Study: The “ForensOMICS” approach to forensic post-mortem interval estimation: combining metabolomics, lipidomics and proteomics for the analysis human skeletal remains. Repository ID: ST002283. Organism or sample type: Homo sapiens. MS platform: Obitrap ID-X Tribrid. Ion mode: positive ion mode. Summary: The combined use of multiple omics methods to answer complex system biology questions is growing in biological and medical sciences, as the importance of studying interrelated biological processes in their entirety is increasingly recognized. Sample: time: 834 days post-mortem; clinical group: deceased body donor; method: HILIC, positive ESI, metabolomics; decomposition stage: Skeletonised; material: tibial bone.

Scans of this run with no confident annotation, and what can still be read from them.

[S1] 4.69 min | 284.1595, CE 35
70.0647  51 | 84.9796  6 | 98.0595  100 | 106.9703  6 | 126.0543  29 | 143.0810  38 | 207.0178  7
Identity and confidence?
Best ion formula, uncertain: C13H22N3O4+.
Peak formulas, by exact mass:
  70.0647 = C4H8N+
  98.0595 = C5H8NO+
  126.0543 = C6H8NO2+
  143.0810 = C6H11N2O2+
Ranked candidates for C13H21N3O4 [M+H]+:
  Ala-Pro-Pro, CC(N)C(=O)N1CCCC1C(=O)N1CCCC1C(=O)O (0.39)
  Pro-Pro-Ala, CC(NC(=O)C1CCCN1C(=O)C1CCCN1)C(=O)O (0.04)
  none of these (0.57)

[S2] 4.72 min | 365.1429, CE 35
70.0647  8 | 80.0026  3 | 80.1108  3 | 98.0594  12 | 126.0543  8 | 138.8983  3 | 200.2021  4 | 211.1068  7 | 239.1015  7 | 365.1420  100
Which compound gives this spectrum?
Unknown.

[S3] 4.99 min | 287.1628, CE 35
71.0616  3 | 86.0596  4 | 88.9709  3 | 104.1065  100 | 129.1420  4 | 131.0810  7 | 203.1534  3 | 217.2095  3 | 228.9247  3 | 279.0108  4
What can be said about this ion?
No annotation.

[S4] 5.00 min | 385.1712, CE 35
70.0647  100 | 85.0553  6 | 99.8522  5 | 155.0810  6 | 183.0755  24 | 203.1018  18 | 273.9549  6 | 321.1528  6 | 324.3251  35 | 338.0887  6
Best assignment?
No annotation.

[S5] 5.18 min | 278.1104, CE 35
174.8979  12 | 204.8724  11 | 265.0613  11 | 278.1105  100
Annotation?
Best ion formula, uncertain: C11H17N3NaO4+. This ion alone may not settle the call.

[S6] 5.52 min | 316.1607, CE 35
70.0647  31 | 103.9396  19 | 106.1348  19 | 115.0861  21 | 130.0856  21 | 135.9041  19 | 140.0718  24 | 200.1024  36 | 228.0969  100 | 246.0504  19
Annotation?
The ion is C12H22N5O5+. This scan alone may not settle the call.
Peak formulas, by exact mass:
  70.0647 = C4H8N+
  115.0861 = C5H11N2O+
  130.0856 = C6H12NO2+
  200.1024 = C8H14N3O3+
  228.0969 = C9H14N3O4+ (C3H8N2O lost)

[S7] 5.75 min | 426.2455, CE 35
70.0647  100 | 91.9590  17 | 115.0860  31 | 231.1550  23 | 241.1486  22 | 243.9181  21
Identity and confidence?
Not annotated.

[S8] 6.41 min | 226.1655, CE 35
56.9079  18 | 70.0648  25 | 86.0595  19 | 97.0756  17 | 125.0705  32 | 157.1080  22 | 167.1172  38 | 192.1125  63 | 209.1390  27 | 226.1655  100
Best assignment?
Best ion formula, uncertain: C10H20N5O+.
Peak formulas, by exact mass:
  70.0648 = C4H8N+
  86.0595 = C4H8NO+
  97.0756 = C5H9N2+
  125.0705 = C6H9N2O+
  157.1080 = C6H13N4O+ (C4H7N lost)
  167.1172 = C9H15N2O+ (CH5N3 lost)
  209.1390 = C10H17N4O+ (NH3 lost)
  226.1655 = precursor
Ranked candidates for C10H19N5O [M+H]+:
  N=C(N)NCCCCNC(=O)C1=NCCC1 (in silico) (0.10)
  none of these (0.90)

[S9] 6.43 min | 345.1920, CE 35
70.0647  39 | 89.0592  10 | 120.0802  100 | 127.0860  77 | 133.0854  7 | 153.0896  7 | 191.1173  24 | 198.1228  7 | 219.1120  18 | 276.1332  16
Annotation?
Ranked ion formulas (unconfirmed): C18H25N4O3+ (score 0.19, explains 79%).

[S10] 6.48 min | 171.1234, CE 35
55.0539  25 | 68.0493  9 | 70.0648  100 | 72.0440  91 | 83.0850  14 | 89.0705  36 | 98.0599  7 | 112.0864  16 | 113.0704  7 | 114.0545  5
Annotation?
Likely formula C7H14N4O ([M+H]+, ion C7H15N4O+). The spectrum may be mixed.
Peak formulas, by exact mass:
  55.0539 = C4H7+
  68.0493 = C4H6N+
  70.0648 = C4H8N+
  72.0440 = C3H6NO+ (C4H9N3 lost)
  89.0705 = C3H9N2O+ (C4H6N2 lost)
  98.0599 = C5H8NO+ (C2H7N3 lost)
  112.0864 = C5H10N3+ (C2H5NO lost)
  113.0704 = C5H9N2O+ (C2H6N2 lost)
Ranked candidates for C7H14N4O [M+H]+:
  CC(=O)NC1CCCN1C(=N)N (in silico) (0.14)
  CC(=O)NCCC1CN=C(N)N1 (0.06)
  CNC(=O)C1CCCN1C(=N)N (in silico) (0.03)
  N=C(N)N1CCCC1CC(N)=O (in silico) (0.03)
  none of these (0.74)

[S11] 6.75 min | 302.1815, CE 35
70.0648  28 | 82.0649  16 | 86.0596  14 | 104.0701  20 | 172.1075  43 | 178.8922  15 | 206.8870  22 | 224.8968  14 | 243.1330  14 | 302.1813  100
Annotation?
Best ion formula, uncertain: C12H24N5O4+. This ion alone may not settle the call.
Peak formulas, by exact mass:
  70.0648 = C4H8N+
  82.0649 = C5H8N+
  86.0596 = C4H8NO+
  104.0701 = C4H10NO2+
  172.1075 = C7H14N3O2+
  243.1330 = C11H19N2O4+ (CH5N3 lost)
  302.1813 = precursor

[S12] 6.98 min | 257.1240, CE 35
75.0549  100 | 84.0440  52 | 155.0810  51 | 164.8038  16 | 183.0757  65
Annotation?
Best ion formula, uncertain: C10H17N4O4+.
Peak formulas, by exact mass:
  75.0549 = C2H7N2O+
  84.0440 = C4H6NO+
  155.0810 = C7H11N2O2+
  183.0757 = C8H11N2O3+ (C2H6N2O lost)
Ranked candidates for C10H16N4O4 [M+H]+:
  CC(NC(=O)C1CCC(=O)N1)C(=O)NCC(N)=O (in silico) (0.09)
  CNC(=O)NC(=O)C(C)NC1CC(=O)N(C)C1=O (0.05)
  none of these (0.86)

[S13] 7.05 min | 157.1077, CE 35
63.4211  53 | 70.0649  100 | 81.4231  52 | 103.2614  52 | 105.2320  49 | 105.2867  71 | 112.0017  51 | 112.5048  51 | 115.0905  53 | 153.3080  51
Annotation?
The ion is C6H13N4O+. This scan alone may not settle the call. Some main peaks are unassigned, so the spectrum may be mixed. The spectrum may be mixed.

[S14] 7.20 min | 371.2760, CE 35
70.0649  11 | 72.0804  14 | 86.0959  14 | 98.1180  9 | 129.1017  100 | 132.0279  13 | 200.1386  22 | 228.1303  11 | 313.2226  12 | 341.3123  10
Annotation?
Unknown. The spectrum may be mixed.

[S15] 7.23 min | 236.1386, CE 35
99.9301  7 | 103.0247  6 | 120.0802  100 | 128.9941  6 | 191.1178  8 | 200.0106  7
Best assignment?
Best ion formula, uncertain: C12H18N3O2+.
Peak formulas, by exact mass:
  120.0802 = C8H10N+
  191.1178 = C11H15N2O+ (CH3NO lost)
Ranked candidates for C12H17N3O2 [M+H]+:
  CC(NC(=O)C(N)Cc1ccccc1)C(N)=O (0.11)
  2-[[(2S)-2-aminopropanoyl]amino]-3-phenylpropanamide, CC(N)C(=O)NC(Cc1ccccc1)C(N)=O (0.04)
  none of these (0.85)

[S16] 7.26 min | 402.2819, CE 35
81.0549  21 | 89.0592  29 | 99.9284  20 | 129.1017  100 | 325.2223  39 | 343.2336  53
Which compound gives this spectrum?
Not annotated.

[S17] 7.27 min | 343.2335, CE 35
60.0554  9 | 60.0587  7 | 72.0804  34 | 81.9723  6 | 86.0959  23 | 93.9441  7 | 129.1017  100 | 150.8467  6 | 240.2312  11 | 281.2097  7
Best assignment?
Ranked ion formulas (unconfirmed): C16H31N4O4+ (score 0.15, explains 70%).

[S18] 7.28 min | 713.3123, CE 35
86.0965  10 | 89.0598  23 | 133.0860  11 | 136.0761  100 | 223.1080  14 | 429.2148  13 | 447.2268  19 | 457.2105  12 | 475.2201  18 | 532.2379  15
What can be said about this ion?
No confident match or formula.

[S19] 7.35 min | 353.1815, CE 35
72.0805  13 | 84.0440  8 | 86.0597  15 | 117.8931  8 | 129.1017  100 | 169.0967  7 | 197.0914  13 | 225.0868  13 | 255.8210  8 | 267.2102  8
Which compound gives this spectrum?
Unassigned.

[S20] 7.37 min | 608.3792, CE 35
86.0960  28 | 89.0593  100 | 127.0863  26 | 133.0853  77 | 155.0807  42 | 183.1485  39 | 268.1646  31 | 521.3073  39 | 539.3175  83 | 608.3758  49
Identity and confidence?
Unknown.

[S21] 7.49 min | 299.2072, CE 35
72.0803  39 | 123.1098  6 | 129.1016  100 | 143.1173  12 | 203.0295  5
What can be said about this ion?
Best ion formula, uncertain: C14H27N4O3+. Likely class: Carboxylic acids and derivatives.
Peak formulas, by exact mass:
  72.0803 = C4H10N+
  129.1016 = C6H13N2O+
  143.1173 = C7H15N2O+

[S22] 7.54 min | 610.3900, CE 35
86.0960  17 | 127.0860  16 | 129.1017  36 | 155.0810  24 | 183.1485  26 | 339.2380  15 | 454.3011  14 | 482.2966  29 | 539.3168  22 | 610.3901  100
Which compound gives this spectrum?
Best ion formula, uncertain: C28H61KNO10+. This ion alone may not settle the call.

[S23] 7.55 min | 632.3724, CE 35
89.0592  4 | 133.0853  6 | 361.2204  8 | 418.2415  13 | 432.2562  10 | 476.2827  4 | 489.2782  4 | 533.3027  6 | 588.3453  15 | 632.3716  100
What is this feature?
Best ion formula, uncertain: C29H51N7NaO7+.
Peak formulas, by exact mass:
  432.2562 = C20H35N5NaO4+
  476.2827 = C22H39N5NaO5+
  533.3027 = C24H42N6NaO6+ (C5H9NO lost)
  588.3453 = C27H47N7NaO6+ (C2H4O lost)
  632.3716 = precursor

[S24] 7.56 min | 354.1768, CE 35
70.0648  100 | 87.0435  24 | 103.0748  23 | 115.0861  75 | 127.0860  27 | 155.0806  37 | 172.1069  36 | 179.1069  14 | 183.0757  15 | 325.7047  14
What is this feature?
Unknown.

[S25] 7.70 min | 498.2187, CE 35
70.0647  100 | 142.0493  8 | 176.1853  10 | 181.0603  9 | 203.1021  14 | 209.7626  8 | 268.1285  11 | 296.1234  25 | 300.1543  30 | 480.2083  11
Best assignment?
Mass differences fit H2O to 480.2083. Ranked ion formulas (unconfirmed): C24H33N3NaO7+ (score 0.23, explains 87%).

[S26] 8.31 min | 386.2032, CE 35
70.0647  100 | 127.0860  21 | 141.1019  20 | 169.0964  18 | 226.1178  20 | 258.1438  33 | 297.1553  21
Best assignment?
Best ion formula, uncertain: C16H28N5O6+.
Peak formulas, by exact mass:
  70.0647 = C4H8N+
  127.0860 = C6H11N2O+
  141.1019 = C7H13N2O+
  169.0964 = C8H13N2O2+
  226.1178 = C10H16N3O3+
  258.1438 = C11H20N3O4+
Ranked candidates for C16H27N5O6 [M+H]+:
  COC(=O)CNC(=O)C(C)NC(=O)C1CCCN1C(=O)CNC(=O)C(C)N (0.31)
  none of these (0.69)

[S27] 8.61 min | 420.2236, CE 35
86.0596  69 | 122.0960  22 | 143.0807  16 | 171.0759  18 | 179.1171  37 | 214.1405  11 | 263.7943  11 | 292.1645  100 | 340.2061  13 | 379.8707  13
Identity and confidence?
Unassigned.

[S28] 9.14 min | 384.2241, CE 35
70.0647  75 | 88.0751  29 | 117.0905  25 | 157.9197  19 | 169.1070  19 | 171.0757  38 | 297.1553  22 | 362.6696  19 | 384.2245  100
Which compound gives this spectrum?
Unknown.

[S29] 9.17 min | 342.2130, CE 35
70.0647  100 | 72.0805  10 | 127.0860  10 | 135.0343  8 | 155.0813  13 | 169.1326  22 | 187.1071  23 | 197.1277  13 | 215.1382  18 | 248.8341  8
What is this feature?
Best ion formula, uncertain: C15H28N5O4+. This ion alone may not settle the call.
Peak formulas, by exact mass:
  70.0647 = C4H8N+
  72.0805 = C4H10N+
  127.0860 = C6H11N2O+
  155.0813 = C7H11N2O2+
  169.1326 = C9H17N2O+
  187.1071 = C8H15N2O3+
  197.1277 = C10H17N2O2+
  215.1382 = C10H19N2O3+

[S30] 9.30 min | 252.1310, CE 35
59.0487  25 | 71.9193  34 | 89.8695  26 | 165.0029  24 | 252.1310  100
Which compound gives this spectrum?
Best ion formula, uncertain: C10H19N3NaO3+. This ion alone may not settle the call.
